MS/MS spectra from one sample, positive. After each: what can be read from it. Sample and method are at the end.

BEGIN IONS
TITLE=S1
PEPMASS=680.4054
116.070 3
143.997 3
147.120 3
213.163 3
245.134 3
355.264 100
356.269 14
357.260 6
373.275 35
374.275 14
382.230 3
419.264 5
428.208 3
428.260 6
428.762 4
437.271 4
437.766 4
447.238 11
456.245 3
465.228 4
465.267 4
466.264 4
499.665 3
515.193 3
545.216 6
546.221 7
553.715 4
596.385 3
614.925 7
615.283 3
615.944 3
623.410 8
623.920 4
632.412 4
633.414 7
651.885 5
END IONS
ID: Best ion formula, uncertain: C36H58NO11+. This scan alone may not settle the call. RT = 5.0 min

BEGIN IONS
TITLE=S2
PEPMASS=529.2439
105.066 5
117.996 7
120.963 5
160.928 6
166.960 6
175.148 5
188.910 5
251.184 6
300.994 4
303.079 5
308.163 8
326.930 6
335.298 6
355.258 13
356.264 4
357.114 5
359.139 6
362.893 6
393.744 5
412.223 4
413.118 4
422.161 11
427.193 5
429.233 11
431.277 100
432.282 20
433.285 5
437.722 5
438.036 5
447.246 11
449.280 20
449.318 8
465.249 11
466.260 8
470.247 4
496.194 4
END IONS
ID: Best ion formula, uncertain: C24H42NaO9S+. RT = 5.0 min

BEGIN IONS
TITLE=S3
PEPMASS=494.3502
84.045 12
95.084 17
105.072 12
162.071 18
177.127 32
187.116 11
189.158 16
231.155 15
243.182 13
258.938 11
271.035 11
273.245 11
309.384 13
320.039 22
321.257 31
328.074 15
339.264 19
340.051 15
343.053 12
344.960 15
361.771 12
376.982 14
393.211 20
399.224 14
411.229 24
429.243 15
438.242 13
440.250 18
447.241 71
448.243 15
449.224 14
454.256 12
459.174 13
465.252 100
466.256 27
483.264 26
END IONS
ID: The ion is C28H48NO6+. This scan alone may not settle the call. Some main peaks are unassigned, so the spectrum may be mixed. RT = 5.0 min

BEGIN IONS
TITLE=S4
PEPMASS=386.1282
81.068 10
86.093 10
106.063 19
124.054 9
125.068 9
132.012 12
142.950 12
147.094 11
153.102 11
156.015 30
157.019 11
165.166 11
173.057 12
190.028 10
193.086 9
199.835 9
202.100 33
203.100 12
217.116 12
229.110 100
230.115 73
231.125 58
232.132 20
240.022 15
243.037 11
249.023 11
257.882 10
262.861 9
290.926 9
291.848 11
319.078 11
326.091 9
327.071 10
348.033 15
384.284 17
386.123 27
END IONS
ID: Likely formula C18H19N5O3S ([M+H]+, ion C18H20N5O3S+). RT = 5.0 min

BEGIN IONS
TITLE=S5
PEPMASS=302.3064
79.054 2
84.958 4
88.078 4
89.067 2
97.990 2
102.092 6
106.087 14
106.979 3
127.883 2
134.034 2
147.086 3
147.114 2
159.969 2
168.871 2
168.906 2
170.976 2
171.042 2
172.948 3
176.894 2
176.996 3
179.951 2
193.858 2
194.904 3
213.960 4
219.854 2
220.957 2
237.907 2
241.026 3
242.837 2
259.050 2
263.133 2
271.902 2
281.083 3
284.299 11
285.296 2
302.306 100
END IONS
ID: Best ion formula, uncertain: C18H40NO2+. RT = 5.1 min

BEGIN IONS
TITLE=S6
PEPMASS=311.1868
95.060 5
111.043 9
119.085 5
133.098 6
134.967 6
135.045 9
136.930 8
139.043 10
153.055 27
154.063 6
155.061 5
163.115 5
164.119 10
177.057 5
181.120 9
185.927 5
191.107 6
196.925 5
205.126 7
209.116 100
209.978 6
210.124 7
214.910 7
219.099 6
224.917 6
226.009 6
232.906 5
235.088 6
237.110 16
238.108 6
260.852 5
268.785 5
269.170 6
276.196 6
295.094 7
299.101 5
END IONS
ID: Best ion formula, uncertain: C17H27O5+. This scan alone may not settle the call. RT = 5.1 min

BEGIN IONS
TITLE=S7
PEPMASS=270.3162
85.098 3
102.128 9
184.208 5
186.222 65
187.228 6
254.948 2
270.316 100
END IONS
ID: The ion is C18H40N+. Class: Organonitrogen compounds. This scan alone may not settle the call. RT = 5.2 min

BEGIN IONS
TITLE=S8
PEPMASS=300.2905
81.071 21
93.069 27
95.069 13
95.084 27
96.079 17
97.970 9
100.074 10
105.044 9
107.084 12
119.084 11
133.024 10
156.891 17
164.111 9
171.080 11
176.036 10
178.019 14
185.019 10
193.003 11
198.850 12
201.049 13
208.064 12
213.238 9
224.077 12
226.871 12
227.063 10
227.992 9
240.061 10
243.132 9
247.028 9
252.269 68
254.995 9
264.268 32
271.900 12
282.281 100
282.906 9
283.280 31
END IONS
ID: The ion is C18H38NO2+. RT = 5.4 min

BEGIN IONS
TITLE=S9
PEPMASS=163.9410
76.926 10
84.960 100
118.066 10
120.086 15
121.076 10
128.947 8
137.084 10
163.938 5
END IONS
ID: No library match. No confident formula. RT = 5.4 min

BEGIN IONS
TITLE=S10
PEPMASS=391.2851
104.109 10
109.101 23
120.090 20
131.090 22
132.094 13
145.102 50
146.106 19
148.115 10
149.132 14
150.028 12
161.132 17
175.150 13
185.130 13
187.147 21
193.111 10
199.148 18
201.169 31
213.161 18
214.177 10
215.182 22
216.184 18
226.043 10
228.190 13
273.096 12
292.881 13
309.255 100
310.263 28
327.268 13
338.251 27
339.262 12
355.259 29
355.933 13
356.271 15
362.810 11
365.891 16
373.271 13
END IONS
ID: The ion is C24H39O4+. RT = 5.5 min

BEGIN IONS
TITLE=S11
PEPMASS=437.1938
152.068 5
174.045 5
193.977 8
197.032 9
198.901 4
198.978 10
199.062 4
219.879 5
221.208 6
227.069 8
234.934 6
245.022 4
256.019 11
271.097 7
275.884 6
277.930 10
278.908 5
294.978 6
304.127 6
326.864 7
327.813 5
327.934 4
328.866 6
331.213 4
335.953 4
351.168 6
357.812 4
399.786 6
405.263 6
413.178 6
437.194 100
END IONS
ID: Best ion formula, uncertain: C24H30NaO6+. This scan alone may not settle the call. RT = 5.5 min

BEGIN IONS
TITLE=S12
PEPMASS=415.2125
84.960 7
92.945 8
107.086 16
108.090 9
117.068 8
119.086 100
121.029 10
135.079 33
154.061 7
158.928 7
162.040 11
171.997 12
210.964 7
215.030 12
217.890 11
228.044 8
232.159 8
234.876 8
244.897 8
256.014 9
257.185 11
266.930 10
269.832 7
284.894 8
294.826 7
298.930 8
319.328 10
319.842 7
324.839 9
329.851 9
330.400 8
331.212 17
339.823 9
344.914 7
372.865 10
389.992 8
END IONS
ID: Best ion formula, uncertain: C24H31O6+. RT = 5.5 min

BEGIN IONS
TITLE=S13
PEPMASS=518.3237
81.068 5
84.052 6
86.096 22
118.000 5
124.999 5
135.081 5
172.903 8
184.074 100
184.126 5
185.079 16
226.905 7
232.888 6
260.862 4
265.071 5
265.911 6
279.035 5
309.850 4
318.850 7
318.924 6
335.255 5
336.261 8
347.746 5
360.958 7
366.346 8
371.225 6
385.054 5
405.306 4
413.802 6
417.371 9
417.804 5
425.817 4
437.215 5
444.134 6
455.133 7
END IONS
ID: Tentatively the lipid LPC 18:3 (C26H48NO7P, [M+H]+). RT = 5.6 min

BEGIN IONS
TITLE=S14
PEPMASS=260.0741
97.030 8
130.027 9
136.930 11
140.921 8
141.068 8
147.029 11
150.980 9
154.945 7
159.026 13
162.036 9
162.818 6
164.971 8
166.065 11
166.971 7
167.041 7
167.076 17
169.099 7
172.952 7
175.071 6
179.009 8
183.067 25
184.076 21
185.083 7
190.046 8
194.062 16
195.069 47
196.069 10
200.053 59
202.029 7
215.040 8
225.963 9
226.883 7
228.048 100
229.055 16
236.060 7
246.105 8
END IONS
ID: Likely formula C14H13NO2S ([M+H]+, ion C14H14NO2S+). RT = 5.6 min.
Ranked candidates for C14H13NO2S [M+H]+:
- methyl 2-benzyl-4-sulfanylidene-1H-pyridine-3-carboxylate, COC(=O)c1c(Cc2ccccc2)[nH]ccc1=S, p=0.05
- COC(=O)c1sc2c(c1N)CCc1ccccc1-2, p=0.04
- 3,7-dimethoxy-10H-phenothiazine, COc1ccc2c(c1)Sc1cc(OC)ccc1N2, p=0.04
- other, p=0.87

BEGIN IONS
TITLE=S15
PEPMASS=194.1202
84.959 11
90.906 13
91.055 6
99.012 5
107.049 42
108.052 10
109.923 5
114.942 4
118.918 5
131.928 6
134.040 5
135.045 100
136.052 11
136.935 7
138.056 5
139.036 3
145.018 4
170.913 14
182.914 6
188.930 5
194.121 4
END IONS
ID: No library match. No confident formula. By mass alone: 138.056 C7H8NO2+. RT = 5.7 min

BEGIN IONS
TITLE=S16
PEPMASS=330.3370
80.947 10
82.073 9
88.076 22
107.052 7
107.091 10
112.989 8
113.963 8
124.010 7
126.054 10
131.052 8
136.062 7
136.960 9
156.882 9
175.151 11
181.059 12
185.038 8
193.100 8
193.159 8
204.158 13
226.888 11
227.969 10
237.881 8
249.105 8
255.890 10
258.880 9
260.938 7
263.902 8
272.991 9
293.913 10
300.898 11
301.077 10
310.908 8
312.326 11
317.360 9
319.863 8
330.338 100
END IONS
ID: Best ion formula, uncertain: C20H44NO2+. RT = 5.8 min

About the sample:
Source: Bifidobacterium longum
MS platform: maXis
Strain: Bifidobacterium longum subsp. longum 1_6B
Material: bacterial culture
Time: 72 h anaerobic incubation
Method: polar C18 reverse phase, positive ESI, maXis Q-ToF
Medium: fecal culture medium with bile salts
Extract: methanol
Data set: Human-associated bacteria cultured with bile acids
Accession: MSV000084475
